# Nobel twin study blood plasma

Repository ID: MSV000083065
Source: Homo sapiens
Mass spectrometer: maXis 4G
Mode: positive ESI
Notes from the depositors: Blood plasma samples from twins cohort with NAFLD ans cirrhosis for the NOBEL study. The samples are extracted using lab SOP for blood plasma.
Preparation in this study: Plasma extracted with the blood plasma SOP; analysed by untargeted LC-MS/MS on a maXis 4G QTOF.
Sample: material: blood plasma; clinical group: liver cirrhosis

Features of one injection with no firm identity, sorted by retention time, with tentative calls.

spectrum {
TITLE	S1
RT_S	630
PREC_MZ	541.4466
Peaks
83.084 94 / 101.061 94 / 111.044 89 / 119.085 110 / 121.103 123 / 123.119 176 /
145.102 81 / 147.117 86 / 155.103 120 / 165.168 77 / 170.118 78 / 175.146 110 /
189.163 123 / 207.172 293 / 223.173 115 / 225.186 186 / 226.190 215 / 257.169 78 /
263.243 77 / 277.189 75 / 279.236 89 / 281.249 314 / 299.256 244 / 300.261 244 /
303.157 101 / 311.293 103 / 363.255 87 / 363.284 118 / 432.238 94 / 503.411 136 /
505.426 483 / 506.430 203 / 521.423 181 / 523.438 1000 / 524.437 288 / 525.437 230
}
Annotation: Tentative composition C32H61O6+.

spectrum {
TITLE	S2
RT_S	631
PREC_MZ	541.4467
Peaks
83.085 63 = C6H11+ / 87.047 47 / 97.101 70 = C7H13+ / 101.060 55 = C5H9O2+ / 111.047 40 / 123.114 42 /
125.133 101 = C9H17+ / 129.052 86 / 135.120 53 / 137.097 80 = C9H13O+ / 147.121 56 / 149.130 59 /
155.106 47 = C9H15O2+ / 161.134 51 / 175.148 42 = C13H19+ / 189.163 78 = C14H21+ / 207.176 113 / 225.183 168 /
243.202 40 / 245.229 59 / 263.242 49 / 281.247 210 = C18H33O2+ / 282.253 68 / 299.259 238 = C18H35O3+ /
459.417 44 / 488.419 68 / 503.413 157 / 504.420 54 / 505.425 372 = C32H57O4+ loss of 2 H2O / 506.427 120 /
521.427 109 / 522.409 41 / 523.436 1000 = C32H59O5+ loss of H2O / 524.438 375 / 539.390 49 / 539.448 54
}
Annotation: Tentative composition C32H61O6+. This scan alone may not settle the call. Confidence 0.89.

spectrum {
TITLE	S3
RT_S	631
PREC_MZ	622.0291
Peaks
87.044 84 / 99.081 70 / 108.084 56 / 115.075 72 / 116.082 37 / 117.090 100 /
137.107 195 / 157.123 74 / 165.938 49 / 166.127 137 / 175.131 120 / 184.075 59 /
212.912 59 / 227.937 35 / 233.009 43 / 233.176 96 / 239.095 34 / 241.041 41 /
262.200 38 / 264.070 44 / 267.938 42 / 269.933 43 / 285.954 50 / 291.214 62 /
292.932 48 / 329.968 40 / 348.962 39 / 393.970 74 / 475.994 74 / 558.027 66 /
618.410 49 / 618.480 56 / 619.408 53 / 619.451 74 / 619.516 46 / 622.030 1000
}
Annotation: Fragments with one fitting formula: 137.107 C8H13N2+, 99.081 C6H11O+, 87.044 C4H7O2+.

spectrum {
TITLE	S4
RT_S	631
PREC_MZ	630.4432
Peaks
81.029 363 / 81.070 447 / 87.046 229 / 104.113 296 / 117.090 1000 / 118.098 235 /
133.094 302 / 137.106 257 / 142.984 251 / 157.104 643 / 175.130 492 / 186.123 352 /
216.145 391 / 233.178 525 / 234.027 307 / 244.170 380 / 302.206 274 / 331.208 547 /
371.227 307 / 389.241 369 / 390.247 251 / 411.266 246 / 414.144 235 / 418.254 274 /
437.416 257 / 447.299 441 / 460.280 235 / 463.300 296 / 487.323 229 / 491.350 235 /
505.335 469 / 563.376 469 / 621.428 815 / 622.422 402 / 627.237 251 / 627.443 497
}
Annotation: Fragments with one fitting formula: 118.098 C4H12N3O+, 81.070 C6H9+.

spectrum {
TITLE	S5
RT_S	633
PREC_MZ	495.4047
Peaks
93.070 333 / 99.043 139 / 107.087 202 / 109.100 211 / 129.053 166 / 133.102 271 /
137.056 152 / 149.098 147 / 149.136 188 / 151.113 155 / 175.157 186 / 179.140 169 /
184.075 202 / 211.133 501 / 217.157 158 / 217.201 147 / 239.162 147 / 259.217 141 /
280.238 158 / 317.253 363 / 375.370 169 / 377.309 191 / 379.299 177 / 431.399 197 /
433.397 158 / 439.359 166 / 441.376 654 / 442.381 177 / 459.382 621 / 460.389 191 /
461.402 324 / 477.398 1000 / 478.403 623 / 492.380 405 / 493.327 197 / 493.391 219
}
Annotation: Tentative composition C30H55O5+.

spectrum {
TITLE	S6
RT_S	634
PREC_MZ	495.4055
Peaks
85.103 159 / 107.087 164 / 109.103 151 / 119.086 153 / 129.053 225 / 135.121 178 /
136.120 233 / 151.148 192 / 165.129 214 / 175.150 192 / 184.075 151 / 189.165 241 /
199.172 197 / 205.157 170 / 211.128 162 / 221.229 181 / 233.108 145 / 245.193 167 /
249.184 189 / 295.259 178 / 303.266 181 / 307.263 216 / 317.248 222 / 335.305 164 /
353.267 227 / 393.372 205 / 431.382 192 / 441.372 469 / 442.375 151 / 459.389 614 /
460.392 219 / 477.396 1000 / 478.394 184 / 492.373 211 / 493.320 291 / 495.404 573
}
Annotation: Tentative composition C30H55O5+.

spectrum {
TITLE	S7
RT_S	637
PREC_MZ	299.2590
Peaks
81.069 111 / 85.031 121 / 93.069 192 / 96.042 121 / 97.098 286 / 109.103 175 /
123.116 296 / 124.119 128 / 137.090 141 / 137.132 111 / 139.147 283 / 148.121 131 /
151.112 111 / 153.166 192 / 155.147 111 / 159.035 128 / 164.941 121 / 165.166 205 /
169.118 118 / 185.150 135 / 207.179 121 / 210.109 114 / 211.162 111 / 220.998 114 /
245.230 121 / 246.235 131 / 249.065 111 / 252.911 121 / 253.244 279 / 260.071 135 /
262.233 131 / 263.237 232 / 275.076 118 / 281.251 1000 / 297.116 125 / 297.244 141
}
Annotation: Losses from the precursor: 2 H2O to 263.237. Fragments with one fitting formula: 137.132 C10H17+, 123.116 C9H15+, 93.069 C7H9+.

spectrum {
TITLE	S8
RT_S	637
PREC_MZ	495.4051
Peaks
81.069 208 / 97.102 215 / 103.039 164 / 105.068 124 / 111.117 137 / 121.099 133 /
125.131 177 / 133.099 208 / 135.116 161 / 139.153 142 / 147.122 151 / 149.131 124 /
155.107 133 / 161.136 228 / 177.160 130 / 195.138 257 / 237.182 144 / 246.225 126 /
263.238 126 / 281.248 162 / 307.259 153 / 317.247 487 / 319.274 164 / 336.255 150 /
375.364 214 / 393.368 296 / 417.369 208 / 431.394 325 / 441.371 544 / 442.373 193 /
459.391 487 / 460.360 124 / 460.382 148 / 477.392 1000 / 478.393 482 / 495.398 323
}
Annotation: Tentative composition C30H55O5+. Much of the strong signal is not assigned to this ion.

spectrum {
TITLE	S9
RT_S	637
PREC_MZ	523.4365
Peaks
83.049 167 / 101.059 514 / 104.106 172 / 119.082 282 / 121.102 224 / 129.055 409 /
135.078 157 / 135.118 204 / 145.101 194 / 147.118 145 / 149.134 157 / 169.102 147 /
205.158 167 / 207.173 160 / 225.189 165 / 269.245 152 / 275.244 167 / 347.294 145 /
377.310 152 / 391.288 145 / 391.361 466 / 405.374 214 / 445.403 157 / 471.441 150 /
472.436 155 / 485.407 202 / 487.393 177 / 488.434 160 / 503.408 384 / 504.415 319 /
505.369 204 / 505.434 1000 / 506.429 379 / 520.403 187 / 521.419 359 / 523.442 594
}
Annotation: Fragments with one fitting formula: 169.102 C13H13+, 145.101 C11H13+, 135.118 C10H15+, 129.055 C6H9O3+, 121.102 C9H13+, 119.082 C4H11N2O2+.

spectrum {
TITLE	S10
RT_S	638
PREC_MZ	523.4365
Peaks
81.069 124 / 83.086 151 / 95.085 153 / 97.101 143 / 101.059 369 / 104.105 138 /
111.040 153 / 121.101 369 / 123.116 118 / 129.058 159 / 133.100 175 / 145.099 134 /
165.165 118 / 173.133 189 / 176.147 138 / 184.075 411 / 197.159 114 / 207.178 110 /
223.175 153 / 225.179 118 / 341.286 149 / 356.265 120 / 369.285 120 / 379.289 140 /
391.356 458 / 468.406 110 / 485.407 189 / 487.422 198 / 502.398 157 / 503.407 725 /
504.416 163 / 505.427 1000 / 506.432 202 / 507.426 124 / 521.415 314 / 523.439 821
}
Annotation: Losses from the precursor: H2O to 505.427. Fragments with one fitting formula: 173.133 C13H17+, 123.116 C9H15+, 121.101 C9H13+, 97.101 C7H13+, 95.085 C7H11+, 83.086 C6H11+.

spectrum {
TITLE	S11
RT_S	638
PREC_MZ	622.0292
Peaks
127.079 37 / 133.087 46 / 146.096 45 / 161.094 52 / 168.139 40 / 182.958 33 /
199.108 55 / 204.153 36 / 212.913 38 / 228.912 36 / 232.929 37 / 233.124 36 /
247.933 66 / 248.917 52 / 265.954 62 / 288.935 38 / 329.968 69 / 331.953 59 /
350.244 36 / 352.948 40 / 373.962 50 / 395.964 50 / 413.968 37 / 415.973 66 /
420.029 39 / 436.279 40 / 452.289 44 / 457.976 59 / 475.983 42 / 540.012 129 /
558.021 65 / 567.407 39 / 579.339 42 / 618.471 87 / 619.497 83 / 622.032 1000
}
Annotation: Fragments with one fitting formula: 168.139 C10H18NO+, 146.096 C10H12N+.

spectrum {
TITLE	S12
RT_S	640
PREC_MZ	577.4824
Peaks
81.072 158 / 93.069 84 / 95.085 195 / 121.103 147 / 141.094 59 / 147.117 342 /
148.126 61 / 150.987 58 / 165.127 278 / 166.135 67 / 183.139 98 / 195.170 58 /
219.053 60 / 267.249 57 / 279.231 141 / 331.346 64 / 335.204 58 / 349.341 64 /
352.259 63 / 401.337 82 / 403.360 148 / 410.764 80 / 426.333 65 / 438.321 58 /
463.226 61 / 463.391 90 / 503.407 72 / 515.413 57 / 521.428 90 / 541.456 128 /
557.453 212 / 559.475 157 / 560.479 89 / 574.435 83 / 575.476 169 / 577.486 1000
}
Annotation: Tentative composition C36H65O5+.

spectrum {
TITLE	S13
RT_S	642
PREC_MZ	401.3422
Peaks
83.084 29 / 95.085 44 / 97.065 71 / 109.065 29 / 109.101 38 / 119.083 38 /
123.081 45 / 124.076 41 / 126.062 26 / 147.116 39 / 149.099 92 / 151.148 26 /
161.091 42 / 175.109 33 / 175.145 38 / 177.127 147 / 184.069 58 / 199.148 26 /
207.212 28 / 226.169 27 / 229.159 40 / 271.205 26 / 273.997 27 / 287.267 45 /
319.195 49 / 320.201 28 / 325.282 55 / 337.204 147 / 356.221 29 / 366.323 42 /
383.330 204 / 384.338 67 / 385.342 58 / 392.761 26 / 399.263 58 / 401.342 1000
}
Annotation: The ion is C27H45O2+.

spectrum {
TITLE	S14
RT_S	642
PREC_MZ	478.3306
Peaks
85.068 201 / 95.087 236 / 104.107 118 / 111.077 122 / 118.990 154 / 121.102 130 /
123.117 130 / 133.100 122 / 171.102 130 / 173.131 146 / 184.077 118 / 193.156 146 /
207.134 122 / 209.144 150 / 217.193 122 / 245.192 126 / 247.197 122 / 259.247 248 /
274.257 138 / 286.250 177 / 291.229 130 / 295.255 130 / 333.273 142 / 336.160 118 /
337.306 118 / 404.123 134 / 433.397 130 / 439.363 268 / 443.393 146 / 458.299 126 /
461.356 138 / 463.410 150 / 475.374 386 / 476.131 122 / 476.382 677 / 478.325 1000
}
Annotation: Fragments with one fitting formula: 171.102 C9H15O3+, 123.117 C9H15+, 121.102 C9H13+, 104.107 C5H14NO+. Possible markers: 104.107 (choline).

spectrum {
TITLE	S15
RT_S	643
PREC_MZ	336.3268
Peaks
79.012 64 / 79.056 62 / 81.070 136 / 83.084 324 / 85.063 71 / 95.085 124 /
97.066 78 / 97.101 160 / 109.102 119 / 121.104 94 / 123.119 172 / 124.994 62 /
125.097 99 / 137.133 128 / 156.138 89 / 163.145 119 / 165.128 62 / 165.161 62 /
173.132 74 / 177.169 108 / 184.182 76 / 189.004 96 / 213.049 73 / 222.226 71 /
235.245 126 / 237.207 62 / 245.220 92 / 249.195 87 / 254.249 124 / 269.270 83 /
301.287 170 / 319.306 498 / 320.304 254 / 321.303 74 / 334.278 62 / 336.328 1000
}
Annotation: Tentative composition C22H42NO+.
